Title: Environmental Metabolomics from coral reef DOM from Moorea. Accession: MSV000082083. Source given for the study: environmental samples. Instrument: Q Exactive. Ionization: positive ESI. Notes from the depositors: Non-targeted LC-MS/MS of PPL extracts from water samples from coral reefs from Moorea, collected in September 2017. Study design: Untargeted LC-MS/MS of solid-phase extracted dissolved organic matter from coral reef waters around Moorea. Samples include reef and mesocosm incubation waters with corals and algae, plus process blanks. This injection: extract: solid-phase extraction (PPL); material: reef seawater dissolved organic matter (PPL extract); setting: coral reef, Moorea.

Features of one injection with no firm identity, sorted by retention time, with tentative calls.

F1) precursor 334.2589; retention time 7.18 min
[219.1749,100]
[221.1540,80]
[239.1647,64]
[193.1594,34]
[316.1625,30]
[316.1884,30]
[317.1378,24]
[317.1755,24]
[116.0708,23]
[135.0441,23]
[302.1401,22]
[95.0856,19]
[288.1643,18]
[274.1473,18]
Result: Composition C17H36NO5+; not identified further. This scan alone may not settle the call.
Fragment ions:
  95.0856 C7H11+
  135.0441 C8H7O2+
  219.1749 C15H23O+
  221.1540 C14H21O2+
  239.1647 C14H23O3+

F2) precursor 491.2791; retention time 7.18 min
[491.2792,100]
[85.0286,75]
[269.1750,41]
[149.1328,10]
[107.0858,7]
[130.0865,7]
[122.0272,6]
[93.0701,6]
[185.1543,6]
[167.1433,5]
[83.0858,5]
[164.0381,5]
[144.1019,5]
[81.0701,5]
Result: Ion formula probably C23H43N2O7S+.
Fragment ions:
  81.0701 C6H9+
  83.0858 C6H11+
  85.0286 C4H5O2+
  93.0701 C7H9+
  107.0858 C8H11+
  122.0272 C3H8NO2S+
  130.0865 C6H12NO2+
  144.1019 C7H14NO2+
  149.1328 C11H17+
  164.0381 C5H10NO3S+
  167.1433 C11H19O+
  185.1543 C11H21O2+
  269.1750 C15H25O4+
  491.2792 C23H43N2O7S+ (precursor)

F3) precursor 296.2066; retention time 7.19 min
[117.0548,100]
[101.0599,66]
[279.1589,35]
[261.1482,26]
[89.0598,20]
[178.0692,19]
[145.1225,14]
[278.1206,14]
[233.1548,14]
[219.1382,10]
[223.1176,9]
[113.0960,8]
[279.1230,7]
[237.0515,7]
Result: Likely formula C13H26O6 ([M+NH4]+, ion C13H30NO6+). Class: Carboxylic acids and derivatives.
Fragment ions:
  89.0598 C4H9O2+
  101.0599 C5H9O2+
  113.0960 C7H13O+
  117.0548 C5H9O3+
  145.1225 C8H17O2+
  223.1176 C9H19O6+
Structure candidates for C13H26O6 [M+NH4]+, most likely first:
  44% methyl 2-[2-[2-(2-butoxyethoxy)ethoxy]ethoxy]acetate, CCCCOCCOCCOCCOCC(=O)OC
  3% 3-[2-[2-(2-butoxyethoxy)ethoxy]ethoxy]propanoic acid, CCCCOCCOCCOCCOCCC(=O)O
  53% something else

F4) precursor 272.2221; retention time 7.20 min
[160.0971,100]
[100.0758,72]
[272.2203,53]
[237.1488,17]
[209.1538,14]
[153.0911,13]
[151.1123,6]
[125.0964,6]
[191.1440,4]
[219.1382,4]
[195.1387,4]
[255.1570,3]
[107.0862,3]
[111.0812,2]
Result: Formula candidates: C15H30NO3+ (64% of fragment height). Top candidate: [M+H]+ of C15H29NO3. Assuming C15H30NO3+: peaks explained: 209.1538 C13H21O2+, 160.0971 C7H14NO3+, 125.0964 C8H13O+, 100.0758 C5H10NO+. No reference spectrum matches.

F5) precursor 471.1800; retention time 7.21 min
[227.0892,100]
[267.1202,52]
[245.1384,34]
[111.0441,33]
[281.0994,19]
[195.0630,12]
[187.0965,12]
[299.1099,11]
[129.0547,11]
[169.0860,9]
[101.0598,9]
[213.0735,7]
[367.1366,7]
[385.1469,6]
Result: Fragments with one fitting formula: 129.0547 C6H9O3+, 111.0441 C6H7O2+, 101.0598 C5H9O2+. Formula candidates: C24H32NaO6S+ (97% of fragment height). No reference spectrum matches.

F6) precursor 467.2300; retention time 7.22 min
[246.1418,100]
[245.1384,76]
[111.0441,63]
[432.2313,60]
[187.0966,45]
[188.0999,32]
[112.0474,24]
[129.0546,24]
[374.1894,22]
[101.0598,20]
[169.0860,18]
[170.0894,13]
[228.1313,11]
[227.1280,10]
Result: Ion formula probably C20H36NO11+. The selected precursor is its M+1 isotope peak.

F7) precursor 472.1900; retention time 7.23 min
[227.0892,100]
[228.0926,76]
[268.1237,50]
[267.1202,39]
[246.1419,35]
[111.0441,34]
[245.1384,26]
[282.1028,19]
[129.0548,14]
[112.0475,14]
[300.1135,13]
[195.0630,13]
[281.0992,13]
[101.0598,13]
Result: Fragments with one fitting formula: 129.0548 C6H9O3+, 111.0441 C6H7O2+, 101.0598 C5H9O2+. Formula: undetermined. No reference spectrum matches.

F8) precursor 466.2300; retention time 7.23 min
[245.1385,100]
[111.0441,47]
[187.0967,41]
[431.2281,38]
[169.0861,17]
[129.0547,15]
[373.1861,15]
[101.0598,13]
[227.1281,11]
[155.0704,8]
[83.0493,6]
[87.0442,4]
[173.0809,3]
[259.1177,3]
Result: Ion formula probably C20H36NO11+.
Fragment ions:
  83.0493 C5H7O+
  87.0442 C4H7O2+
  101.0598 C5H9O2+
  111.0441 C6H7O2+
  129.0547 C6H9O3+
  155.0704 C8H11O3+
  169.0861 C9H13O3+
  187.0967 C9H15O4+
  227.1281 C12H19O4+
  245.1385 C12H21O5+
  373.1861 C18H29O8+
Structure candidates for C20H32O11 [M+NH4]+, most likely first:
  36% CC(O)CC(=O)OC(C)CC(=O)OC(C)CC(=O)OC(C)CC(=O)OC(C)CC(=O)O
  64% something else

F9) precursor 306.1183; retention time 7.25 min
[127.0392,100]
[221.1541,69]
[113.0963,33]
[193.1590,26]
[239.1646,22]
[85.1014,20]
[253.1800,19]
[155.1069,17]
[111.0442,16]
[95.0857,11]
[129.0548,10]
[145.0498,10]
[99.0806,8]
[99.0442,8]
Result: Fragments with one fitting formula: 145.0498 C6H9O4+, 129.0548 C6H9O3+, 127.0392 C6H7O3+, 113.0963 C7H13O+, 111.0442 C6H7O2+, 99.0806 C6H11O+, 99.0442 C5H7O2+, 95.0857 C7H11+, 85.1014 C6H13+. Formula: undetermined. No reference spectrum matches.

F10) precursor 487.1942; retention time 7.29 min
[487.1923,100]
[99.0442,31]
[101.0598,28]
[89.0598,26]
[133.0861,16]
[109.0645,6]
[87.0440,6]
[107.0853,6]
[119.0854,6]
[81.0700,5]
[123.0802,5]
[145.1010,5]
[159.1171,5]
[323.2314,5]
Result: Ion formula probably C21H36KO10+. Another ion of the same compound would help confirm this.
Fragment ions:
  81.0700 C6H9+
  87.0440 C4H7O2+
  89.0598 C4H9O2+
  99.0442 C5H7O2+
  101.0598 C5H9O2+
  107.0853 C8H11+
  109.0645 C7H9O+
  119.0854 C9H11+
  123.0802 C8H11O+
  133.0861 C6H13O3+
  145.1010 C11H13+
  159.1171 C12H15+
  487.1923 C21H36KO10+ (precursor)

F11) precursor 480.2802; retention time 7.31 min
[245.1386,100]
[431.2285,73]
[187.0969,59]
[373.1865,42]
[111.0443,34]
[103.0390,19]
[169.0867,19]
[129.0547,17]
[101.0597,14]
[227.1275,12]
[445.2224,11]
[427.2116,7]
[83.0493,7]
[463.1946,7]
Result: Likely formula C22H38O10 ([M+NH4]+, ion C22H42NO10+).
Fragment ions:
  83.0493 C5H7O+
  101.0597 C5H9O2+
  103.0390 C4H7O3+
  111.0443 C6H7O2+
  129.0547 C6H9O3+
  169.0867 C9H13O3+
  187.0969 C9H15O4+
  227.1275 C12H19O4+
  245.1386 C12H21O5+
  431.2285 C21H35O9+

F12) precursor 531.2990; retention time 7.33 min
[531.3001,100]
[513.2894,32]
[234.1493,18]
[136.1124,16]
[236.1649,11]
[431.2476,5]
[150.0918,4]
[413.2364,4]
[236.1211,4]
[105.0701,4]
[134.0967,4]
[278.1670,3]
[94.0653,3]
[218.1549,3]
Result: Losses from the precursor: H2O to 513.2894. Fragments with one fitting formula: 150.0918 C9H12NO+, 136.1124 C9H14N+, 134.0967 C9H12N+, 105.0701 C8H9+, 94.0653 C6H8N+. Formula candidates: C30H44ClN2O4+ (100% of fragment height). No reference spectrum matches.

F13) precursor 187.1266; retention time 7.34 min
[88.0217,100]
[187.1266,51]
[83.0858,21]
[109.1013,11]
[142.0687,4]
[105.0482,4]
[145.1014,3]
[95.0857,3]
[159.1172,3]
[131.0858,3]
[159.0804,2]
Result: [M+H]+ of C9H18N2S, probably 3-cyclohexyl-1,1-dimethylthiourea, CN(C)C(=S)NC1CCCCC1.
Fragment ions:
  83.0858 C6H11+ (*C1CCCCC1)
  88.0217 C3H6NS+
  109.1013 C8H13+
  142.0687 C7H12NS+
  187.1266 C9H19N2S+ (precursor)
Structure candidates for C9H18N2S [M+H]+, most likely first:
  74% 3-cyclohexyl-1,1-dimethylthiourea, CN(C)C(=S)NC1CCCCC1
  26% something else

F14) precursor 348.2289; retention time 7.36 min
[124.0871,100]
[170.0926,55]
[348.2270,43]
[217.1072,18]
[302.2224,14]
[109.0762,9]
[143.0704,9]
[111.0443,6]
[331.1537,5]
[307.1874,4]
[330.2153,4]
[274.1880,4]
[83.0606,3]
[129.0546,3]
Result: Likely formula C19H29N3O3 ([M+H]+, ion C19H30N3O3+).
Fragment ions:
  109.0762 C6H9N2+
  111.0443 C6H7O2+
  124.0871 C6H10N3+
  143.0704 C7H11O3+
  170.0926 C7H12N3O2+
  302.2224 C18H28N3O+
  348.2270 C19H30N3O3+ (precursor)

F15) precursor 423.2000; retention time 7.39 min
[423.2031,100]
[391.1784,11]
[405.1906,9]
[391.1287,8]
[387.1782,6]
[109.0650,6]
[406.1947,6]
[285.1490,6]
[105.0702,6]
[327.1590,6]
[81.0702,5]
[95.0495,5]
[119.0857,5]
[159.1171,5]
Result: Likely formula C22H30O8 ([M+H]+, ion C22H31O8+). This scan alone may not settle the call.
Fragment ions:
  81.0702 C6H9+
  95.0495 C6H7O+
  105.0702 C8H9+
  109.0650 C7H9O+
  119.0857 C9H11+
  159.1171 C12H15+
  285.1490 C18H21O3+
  327.1590 C20H23O4+
  405.1906 C22H29O7+
  423.2031 C22H31O8+ (precursor)

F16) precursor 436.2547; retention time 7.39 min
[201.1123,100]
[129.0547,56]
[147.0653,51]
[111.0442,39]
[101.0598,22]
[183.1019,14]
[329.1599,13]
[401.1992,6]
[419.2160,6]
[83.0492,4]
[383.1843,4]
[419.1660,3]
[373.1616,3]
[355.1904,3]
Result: [M+NH4]+ of C20H34O9, probably (AA-BD)2 linear, O=C(O)CCCCC(=O)OCCCCOC(=O)CCCCC(=O)OCCCCO.
Fragment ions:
  83.0492 C5H7O+
  101.0598 C5H9O2+ (*CCCCC(=O)O)
  111.0442 C6H7O2+
  129.0547 C6H9O3+
  147.0653 C6H11O4+ (*OC(=O)CCCCC(=O)O)
  183.1019 C10H15O3+
  201.1123 C10H17O4+
Structure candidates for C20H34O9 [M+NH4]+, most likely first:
  80% (AA-BD)2 linear, O=C(O)CCCCC(=O)OCCCCOC(=O)CCCCC(=O)OCCCCO
  20% something else

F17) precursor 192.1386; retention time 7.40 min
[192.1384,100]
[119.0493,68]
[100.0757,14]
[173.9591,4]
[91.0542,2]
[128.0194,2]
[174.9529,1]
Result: Tentatively DEET, CCN(CC)C(=O)c1cccc(C)c1 (C12H17NO, [M+H]+).
Fragment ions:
  100.0757 C5H10NO+
  119.0493 C8H7O+
  192.1384 C12H18NO+ (precursor)
Structure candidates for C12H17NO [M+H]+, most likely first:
  52% DEET, CCN(CC)C(=O)c1cccc(C)c1
  48% something else

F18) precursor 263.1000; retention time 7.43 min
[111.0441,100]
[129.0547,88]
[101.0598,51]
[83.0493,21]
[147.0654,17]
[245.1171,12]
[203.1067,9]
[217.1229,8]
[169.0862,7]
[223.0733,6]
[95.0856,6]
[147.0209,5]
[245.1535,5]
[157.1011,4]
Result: Fragments with one fitting formula: 169.0862 C9H13O3+, 147.0654 C6H11O4+, 129.0547 C6H9O3+, 111.0441 C6H7O2+, 101.0598 C5H9O2+, 95.0856 C7H11+, 83.0493 C5H7O+. Formula: undetermined. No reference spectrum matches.

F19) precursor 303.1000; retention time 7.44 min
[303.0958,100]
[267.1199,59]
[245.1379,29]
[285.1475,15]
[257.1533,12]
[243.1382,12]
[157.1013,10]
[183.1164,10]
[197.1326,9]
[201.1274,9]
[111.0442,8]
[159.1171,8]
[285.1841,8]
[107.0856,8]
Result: Fragments with one fitting formula: 159.1171 C12H15+, 157.1013 C12H13+, 111.0442 C6H7O2+, 107.0856 C8H11+. Formula: undetermined. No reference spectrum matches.

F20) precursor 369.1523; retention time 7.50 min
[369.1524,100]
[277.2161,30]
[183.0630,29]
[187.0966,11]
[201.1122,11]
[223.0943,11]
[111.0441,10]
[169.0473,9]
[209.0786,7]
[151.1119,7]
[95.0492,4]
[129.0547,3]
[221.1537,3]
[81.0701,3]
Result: Likely formula C16H26O8 ([M+Na]+, ion C16H26NaO8+). Class: Carboxylic acids and derivatives.
Fragment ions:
  81.0701 C6H9+
  95.0492 C6H7O+
  111.0441 C6H7O2+
  129.0547 C6H9O3+
  151.1119 C10H15O+
  169.0473 C6H10NaO4+
  183.0630 C7H12NaO4+
  187.0966 C9H15O4+
  201.1122 C10H17O4+
  209.0786 C9H14NaO4+
  221.1537 C14H21O2+
  223.0943 C10H16NaO4+
  369.1524 C16H26NaO8+ (precursor)

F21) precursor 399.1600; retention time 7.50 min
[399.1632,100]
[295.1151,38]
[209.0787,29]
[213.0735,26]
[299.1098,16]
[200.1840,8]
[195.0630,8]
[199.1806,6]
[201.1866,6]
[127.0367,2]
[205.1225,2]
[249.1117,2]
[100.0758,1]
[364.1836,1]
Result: Ion formula probably C17H28NaO9+.
Fragment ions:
  127.0367 C4H8NaO3+
  195.0630 C8H12NaO4+
  205.1225 C13H17O2+
  209.0787 C9H14NaO4+
  213.0735 C8H14NaO5+
  249.1117 C14H17O4+
  295.1151 C13H20NaO6+
  299.1098 C12H20NaO7+
  399.1632 C17H28NaO9+ (precursor)

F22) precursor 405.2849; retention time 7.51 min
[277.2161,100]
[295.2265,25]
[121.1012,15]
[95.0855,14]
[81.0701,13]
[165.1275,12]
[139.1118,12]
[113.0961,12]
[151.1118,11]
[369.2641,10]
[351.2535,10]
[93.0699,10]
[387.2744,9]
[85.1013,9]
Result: Tentatively the lipid MG 18:1;O3 (C21H40O7, [M+H]+).
Fragment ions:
  81.0701 C6H9+
  85.1013 C6H13+
  93.0699 C7H9+
  95.0855 C7H11+
  113.0961 C7H13O+
  121.1012 C9H13+
  139.1118 C9H15O+
  151.1118 C10H15O+
  165.1275 C11H17O+
  277.2161 C18H29O2+
  295.2265 C18H31O3+
  351.2535 C21H35O4+
  369.2641 C21H37O5+
  387.2744 C21H39O6+

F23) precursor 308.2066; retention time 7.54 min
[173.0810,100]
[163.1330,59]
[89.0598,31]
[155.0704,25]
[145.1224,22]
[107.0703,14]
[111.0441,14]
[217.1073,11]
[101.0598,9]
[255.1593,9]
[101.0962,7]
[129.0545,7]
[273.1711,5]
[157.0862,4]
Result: Composition C14H30NO6+; not identified further.
Fragment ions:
  89.0598 C4H9O2+
  101.0598 C5H9O2+
  101.0962 C6H13O+
  107.0703 C4H11O3+
  111.0441 C6H7O2+
  129.0545 C6H9O3+
  145.1224 C8H17O2+
  155.0704 C8H11O3+
  163.1330 C8H19O3+
  255.1593 C14H23O4+

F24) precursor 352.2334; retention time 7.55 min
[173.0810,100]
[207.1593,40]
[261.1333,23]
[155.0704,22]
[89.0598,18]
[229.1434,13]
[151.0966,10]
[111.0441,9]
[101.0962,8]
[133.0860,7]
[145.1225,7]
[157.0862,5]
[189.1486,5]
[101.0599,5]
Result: Tentatively 6-[2-[2-(2-butoxyethoxy)ethoxy]ethoxy]-6-oxohexanoic acid, CCCCOCCOCCOCCOC(=O)CCCCC(=O)O (C16H30O7, [M+NH4]+).
Fragment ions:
  89.0598 C4H9O2+
  101.0599 C5H9O2+
  101.0962 C6H13O+
  111.0441 C6H7O2+
  133.0860 C6H13O3+
  145.1225 C8H17O2+
  151.0966 C6H15O4+
  155.0704 C8H11O3+
  157.0862 C8H13O3+
  173.0810 C8H13O4+
  189.1486 C10H21O3+
  207.1593 C10H23O4+
Structure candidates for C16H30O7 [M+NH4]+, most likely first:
  56% 6-[2-[2-(2-butoxyethoxy)ethoxy]ethoxy]-6-oxohexanoic acid, CCCCOCCOCCOCCOC(=O)CCCCC(=O)O
  44% something else

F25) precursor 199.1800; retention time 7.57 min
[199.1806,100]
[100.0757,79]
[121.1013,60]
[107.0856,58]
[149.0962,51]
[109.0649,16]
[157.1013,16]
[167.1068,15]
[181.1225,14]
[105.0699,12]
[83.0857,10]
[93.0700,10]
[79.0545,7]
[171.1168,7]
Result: Likely formula C11H22N2O ([M+H]+, ion C11H23N2O+).
Fragment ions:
  79.0545 C6H7+
  83.0857 C6H11+
  93.0700 C7H9+
  100.0757 C5H10NO+
  105.0699 C8H9+
  107.0856 C8H11+
  109.0649 C7H9O+
  121.1013 C9H13+
  199.1806 C11H23N2O+ (precursor)

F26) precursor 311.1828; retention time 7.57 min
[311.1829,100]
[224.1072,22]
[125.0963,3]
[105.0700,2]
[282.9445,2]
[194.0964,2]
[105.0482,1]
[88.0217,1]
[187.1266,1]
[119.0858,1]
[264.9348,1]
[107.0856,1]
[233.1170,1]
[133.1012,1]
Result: Composition C15H28NaO5+; not identified further. Another ion of the same compound would help confirm this.

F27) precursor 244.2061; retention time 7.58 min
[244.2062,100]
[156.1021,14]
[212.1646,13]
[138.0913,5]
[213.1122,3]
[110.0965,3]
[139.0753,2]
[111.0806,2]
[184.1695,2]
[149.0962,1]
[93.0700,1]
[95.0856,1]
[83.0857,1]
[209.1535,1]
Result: Fragments with one fitting formula: 110.0965 C7H12N+, 95.0856 C7H11+, 93.0700 C7H9+, 83.0857 C6H11+. Formula: undetermined. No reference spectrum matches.

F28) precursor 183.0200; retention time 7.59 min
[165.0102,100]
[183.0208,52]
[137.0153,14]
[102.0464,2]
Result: Likely formula C9H7ClO2 ([M+H]+, ion C9H8ClO2+).
Fragment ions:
  137.0153 C8H6Cl+
  165.0102 C9H6ClO+
  183.0208 C9H8ClO2+ (precursor)
Structure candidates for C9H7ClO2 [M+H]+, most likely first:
  28% 4-chlorocinnamic acid, O=C(O)C=Cc1ccc(Cl)cc1
  6% 3-(2-chlorophenyl)prop-2-enoic acid, O=C(O)C=Cc1ccccc1Cl
  4% 6-chloro-3-methyl-3H-2-benzofuran-1-one, CC1OC(=O)c2cc(Cl)ccc21
  3% 3-(3-chlorophenyl)prop-2-enoic acid, O=C(O)C=Cc1cccc(Cl)c1
  59% something else

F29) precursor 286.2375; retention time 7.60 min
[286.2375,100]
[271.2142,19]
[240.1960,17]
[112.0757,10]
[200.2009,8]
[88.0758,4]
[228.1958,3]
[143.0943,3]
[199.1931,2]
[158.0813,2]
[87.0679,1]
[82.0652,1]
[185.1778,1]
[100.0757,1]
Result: Ion formula probably C16H32NO3+.
Fragment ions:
  82.0652 C5H8N+
  88.0758 C4H10NO+
  100.0757 C5H10NO+
  112.0757 C6H10NO+
  158.0813 C7H12NO3+
  200.2009 C12H26NO+
  228.1958 C13H26NO2+
  240.1960 C14H26NO2+
  286.2375 C16H32NO3+ (precursor)
